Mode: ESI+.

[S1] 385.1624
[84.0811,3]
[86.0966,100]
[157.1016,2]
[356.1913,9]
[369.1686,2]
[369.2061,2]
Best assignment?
Fragments with one fitting formula: 86.0966 C5H12N+. Often a marker: 86.0966 (leucine or isoleucine immonium); isomers are possible. Formula: undetermined. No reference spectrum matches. Observed at 8.0 min.

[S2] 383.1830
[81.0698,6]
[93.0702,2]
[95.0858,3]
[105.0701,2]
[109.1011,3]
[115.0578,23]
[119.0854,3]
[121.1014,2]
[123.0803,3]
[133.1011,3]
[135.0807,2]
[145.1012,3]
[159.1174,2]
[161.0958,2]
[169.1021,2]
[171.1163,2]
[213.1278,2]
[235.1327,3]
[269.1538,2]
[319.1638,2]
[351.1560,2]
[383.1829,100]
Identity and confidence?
Fragments with one fitting formula: 159.1174 C12H15+, 135.0807 C9H11O+, 123.0803 C8H11O+, 121.1014 C9H13+, 119.0854 C9H11+, 109.1011 C8H13+, 105.0701 C8H9+, 95.0858 C7H11+, 93.0702 C7H9+, 81.0698 C6H9+. Formula: undetermined. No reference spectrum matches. Observed at 8.7 min.

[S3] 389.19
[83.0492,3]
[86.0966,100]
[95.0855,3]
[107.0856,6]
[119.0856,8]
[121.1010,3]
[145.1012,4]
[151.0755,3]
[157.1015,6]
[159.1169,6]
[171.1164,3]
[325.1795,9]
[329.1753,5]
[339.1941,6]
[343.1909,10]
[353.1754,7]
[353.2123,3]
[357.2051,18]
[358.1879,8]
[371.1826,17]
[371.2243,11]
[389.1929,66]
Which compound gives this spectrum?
Fragments with one fitting formula: 159.1169 C12H15+, 119.0856 C9H11+, 107.0856 C8H11+, 86.0966 C5H12N+. Often a marker: 86.0966 (leucine or isoleucine immonium); isomers are possible. Formula: undetermined. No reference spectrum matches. Observed at 8.1 min.

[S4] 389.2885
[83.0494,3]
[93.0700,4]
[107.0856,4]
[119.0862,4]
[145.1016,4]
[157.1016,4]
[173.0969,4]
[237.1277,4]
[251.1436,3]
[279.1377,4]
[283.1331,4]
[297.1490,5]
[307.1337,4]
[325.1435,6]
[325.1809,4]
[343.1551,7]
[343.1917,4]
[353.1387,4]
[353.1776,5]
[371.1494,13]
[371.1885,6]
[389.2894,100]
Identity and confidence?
Fragments with one fitting formula: 119.0862 C9H11+, 107.0856 C8H11+, 93.0700 C7H9+, 83.0494 C5H7O+. Formula: undetermined. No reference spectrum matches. Observed at 5.4 min.

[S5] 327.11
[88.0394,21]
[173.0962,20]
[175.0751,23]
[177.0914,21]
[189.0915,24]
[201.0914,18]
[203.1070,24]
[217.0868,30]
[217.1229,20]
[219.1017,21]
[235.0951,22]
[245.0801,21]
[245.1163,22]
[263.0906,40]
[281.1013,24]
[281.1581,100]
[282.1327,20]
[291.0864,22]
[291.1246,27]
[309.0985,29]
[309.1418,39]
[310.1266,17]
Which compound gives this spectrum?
Fragments with one fitting formula: 88.0394 C3H6NO2+. Formula: undetermined. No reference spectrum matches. Observed at 3.4 min.

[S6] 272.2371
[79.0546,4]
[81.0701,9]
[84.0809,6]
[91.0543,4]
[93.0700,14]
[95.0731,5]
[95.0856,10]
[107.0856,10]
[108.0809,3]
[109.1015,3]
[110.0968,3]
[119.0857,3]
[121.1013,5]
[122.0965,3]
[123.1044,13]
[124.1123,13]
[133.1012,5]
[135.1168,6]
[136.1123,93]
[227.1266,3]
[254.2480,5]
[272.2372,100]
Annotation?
Fragments with one fitting formula: 136.1123 C9H14N+, 135.1168 C10H15+, 124.1123 C8H14N+, 121.1013 C9H13+, 107.0856 C8H11+, 95.0856 C7H11+, 93.0700 C7H9+, 84.0809 C5H10N+, 81.0701 C6H9+. Formula: undetermined. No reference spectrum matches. Observed at 9.2 min.

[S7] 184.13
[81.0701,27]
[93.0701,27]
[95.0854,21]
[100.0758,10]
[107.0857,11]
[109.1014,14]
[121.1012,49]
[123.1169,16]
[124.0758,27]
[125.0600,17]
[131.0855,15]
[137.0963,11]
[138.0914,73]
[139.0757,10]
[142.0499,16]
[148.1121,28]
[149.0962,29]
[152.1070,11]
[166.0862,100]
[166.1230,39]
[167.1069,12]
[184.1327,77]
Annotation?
Fragments with one fitting formula: 138.0914 C8H12NO+, 123.1169 C9H15+, 109.1014 C8H13+. Formula: undetermined. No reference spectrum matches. Observed at 3.1 min.

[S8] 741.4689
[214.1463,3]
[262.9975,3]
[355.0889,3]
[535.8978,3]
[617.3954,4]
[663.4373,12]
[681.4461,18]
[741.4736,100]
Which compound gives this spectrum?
Formula: undetermined. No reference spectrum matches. Observed at 9.2 min.

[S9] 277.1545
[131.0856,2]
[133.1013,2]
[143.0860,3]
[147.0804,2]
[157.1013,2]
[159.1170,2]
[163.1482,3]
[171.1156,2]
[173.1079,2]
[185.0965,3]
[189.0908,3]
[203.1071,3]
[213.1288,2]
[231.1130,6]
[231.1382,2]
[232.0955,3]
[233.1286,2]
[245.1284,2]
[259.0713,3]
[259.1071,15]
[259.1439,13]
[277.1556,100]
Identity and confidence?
Fragments with one fitting formula: 173.1079 C11H13N2+, 163.1482 C12H19+, 159.1170 C12H15+, 143.0860 C11H11+, 131.0856 C10H11+. Formula: undetermined. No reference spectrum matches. Observed at 3.1 min.

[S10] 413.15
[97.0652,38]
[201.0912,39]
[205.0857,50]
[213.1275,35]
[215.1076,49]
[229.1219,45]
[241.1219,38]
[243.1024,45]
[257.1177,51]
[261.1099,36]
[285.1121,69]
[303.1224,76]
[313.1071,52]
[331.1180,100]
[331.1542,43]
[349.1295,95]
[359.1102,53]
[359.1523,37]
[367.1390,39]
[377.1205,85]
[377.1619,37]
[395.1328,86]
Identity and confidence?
Probably not a sample metabolite as such: calcium adduct ion, CaC13H31N3O7S+. Observed at 3.7 min.

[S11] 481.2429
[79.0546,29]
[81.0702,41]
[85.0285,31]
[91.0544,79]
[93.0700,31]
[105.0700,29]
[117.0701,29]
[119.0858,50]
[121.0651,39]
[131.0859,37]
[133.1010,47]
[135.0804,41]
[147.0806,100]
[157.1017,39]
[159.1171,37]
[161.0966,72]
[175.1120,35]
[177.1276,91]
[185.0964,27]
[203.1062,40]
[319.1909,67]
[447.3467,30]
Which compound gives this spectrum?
Fragments with one fitting formula: 159.1171 C12H15+, 135.0804 C9H11O+, 131.0859 C10H11+, 121.0651 C8H9O+, 119.0858 C9H11+, 117.0701 C9H9+, 105.0700 C8H9+, 93.0700 C7H9+, 91.0544 C7H7+, 85.0285 C4H5O2+, 81.0702 C6H9+, 79.0546 C6H7+. Often a marker: 91.0544 (benzyl or tropylium); isomers are possible. Formula: undetermined. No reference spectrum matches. Observed at 7.3 min.

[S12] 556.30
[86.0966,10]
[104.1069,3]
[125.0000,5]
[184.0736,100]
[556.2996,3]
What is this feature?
Fragments with one fitting formula: 86.0966 C5H12N+. Formula: undetermined. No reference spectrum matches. Observed at 8.4 min.

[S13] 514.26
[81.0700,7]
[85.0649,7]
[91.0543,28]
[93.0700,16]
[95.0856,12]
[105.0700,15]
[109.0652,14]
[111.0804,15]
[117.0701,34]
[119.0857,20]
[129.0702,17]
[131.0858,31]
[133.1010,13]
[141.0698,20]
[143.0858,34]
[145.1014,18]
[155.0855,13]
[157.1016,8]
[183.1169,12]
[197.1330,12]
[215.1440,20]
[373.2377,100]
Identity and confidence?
Fragments with one fitting formula: 155.0855 C12H11+, 143.0858 C11H11+, 141.0698 C11H9+, 131.0858 C10H11+, 129.0702 C10H9+, 119.0857 C9H11+, 117.0701 C9H9+, 111.0804 C7H11O+, 109.0652 C7H9O+, 105.0700 C8H9+, 95.0856 C7H11+, 93.0700 C7H9+, 91.0543 C7H7+, 85.0649 C5H9O+, 81.0700 C6H9+. Often a marker: 91.0543 (benzyl or tropylium); isomers are possible. Formula: undetermined. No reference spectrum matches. Observed at 8.2 min.

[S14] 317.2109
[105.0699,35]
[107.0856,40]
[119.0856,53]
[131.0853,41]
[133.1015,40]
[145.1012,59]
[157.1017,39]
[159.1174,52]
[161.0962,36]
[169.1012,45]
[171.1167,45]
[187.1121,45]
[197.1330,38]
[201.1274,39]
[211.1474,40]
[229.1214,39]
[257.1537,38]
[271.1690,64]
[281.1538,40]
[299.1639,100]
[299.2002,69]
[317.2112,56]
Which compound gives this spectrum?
Fragments with one fitting formula: 171.1167 C13H15+, 169.1012 C13H13+, 159.1174 C12H15+, 131.0853 C10H11+, 119.0856 C9H11+, 107.0856 C8H11+, 105.0699 C8H9+. Formula: undetermined. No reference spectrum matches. Observed at 7.6 min.

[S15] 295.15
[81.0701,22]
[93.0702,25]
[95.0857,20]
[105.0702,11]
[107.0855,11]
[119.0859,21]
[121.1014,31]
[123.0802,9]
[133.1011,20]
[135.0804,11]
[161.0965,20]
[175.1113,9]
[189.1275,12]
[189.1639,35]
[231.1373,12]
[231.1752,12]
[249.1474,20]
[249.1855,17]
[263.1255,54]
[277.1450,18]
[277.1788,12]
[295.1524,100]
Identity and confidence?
Fragments with one fitting formula: 123.0802 C8H11O+, 121.1014 C9H13+, 119.0859 C9H11+, 107.0855 C8H11+, 105.0702 C8H9+, 95.0857 C7H11+, 93.0702 C7H9+, 81.0701 C6H9+. Formula: undetermined. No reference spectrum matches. Observed at 8.5 min.

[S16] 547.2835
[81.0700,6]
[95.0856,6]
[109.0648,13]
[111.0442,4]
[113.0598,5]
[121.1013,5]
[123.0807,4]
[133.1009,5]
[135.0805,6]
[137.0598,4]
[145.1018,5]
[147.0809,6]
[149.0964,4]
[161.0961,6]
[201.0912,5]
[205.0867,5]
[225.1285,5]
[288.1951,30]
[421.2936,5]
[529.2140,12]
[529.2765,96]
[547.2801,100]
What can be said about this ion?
Fragments with one fitting formula: 135.0805 C9H11O+, 113.0598 C6H9O2+, 109.0648 C7H9O+, 95.0856 C7H11+, 81.0700 C6H9+. Formula: undetermined. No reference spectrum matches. Observed at 5.8 min.

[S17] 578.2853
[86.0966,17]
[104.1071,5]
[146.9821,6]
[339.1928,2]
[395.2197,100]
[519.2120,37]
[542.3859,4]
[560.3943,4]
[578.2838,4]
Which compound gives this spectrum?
Fragments with one fitting formula: 104.1071 C5H14NO+, 86.0966 C5H12N+. Often a marker: 86.0966 (leucine or isoleucine immonium); isomers are possible. Formula: undetermined. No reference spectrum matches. Observed at 8.5 min.

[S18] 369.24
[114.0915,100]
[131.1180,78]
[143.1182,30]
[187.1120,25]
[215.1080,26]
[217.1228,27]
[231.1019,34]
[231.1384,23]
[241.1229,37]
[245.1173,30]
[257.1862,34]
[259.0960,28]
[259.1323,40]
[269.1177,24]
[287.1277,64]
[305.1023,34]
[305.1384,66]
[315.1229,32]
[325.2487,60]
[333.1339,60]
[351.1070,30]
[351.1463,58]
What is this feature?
Fragments with one fitting formula: 143.1182 C7H15N2O+, 131.1180 C6H15N2O+, 114.0915 C6H12NO+. Formula: undetermined. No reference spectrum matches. Observed at 4.2 min.

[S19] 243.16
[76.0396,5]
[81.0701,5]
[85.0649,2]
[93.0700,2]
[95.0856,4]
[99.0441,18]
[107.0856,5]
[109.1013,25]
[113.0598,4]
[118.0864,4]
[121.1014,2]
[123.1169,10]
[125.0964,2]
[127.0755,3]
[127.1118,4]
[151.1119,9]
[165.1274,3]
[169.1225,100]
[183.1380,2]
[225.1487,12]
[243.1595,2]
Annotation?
Fragments with one fitting formula: 169.1225 C10H17O2+, 151.1119 C10H15O+, 123.1169 C9H15+, 109.1013 C8H13+, 107.0856 C8H11+, 99.0441 C5H7O2+, 81.0701 C6H9+. Formula: undetermined. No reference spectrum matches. Observed at 7.6 min.

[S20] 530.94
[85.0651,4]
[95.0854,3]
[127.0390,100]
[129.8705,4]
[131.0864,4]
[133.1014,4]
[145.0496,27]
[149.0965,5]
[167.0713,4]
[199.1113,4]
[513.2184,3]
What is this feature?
Fragments with one fitting formula: 145.0496 C6H9O4+, 127.0390 C6H7O3+. Formula: undetermined. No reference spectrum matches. Observed at 7.6 min.

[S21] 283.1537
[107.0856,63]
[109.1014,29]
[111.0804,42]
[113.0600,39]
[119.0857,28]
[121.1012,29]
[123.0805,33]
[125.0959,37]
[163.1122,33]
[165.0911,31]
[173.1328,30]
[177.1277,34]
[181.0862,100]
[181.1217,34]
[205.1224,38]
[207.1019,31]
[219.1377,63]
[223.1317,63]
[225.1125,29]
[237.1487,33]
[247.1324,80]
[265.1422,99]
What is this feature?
Fragments with one fitting formula: 173.1328 C13H17+, 163.1122 C11H15O+, 125.0959 C8H13O+, 123.0805 C8H11O+, 121.1012 C9H13+, 119.0857 C9H11+, 113.0600 C6H9O2+, 111.0804 C7H11O+, 109.1014 C8H13+, 107.0856 C8H11+. Formula: undetermined. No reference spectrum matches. Observed at 6.8 min.

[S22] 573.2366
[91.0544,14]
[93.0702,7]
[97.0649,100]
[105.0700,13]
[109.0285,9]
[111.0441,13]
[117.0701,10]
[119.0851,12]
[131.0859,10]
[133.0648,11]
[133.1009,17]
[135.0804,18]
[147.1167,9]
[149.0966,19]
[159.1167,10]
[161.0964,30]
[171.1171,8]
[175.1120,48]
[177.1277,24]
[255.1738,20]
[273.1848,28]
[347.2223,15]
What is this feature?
Fragments with one fitting formula: 171.1171 C13H15+, 159.1167 C12H15+, 149.0966 C10H13O+, 147.1167 C11H15+, 135.0804 C9H11O+, 131.0859 C10H11+, 119.0851 C9H11+, 117.0701 C9H9+, 111.0441 C6H7O2+, 109.0285 C6H5O2+, 105.0700 C8H9+, 97.0649 C6H9O+, 93.0702 C7H9+, 91.0544 C7H7+. Formula: undetermined. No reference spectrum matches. Observed at 7.9 min.

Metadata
Source given for the study: environmental samples
Instrument: Q Exactive
Study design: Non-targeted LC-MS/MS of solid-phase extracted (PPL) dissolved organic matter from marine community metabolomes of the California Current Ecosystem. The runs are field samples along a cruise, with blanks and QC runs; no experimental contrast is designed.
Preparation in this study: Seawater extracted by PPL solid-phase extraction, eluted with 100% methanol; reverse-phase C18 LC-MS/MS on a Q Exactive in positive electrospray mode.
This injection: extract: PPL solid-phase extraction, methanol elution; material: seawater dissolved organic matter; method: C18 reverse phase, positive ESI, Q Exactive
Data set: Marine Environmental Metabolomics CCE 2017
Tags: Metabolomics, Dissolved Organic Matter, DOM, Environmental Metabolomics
